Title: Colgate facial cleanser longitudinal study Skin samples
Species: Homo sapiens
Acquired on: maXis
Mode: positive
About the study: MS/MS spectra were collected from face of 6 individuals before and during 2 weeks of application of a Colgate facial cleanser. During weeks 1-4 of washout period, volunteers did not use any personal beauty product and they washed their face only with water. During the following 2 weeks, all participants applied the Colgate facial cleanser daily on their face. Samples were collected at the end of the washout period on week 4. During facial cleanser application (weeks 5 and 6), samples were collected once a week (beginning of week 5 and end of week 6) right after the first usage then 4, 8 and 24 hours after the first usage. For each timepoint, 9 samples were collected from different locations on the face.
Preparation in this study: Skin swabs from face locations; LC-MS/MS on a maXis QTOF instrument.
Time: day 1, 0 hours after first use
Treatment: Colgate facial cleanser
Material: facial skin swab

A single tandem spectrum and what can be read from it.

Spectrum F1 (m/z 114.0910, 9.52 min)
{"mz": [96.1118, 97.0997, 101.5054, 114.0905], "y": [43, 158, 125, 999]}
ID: Tentative composition C6H12NO+.
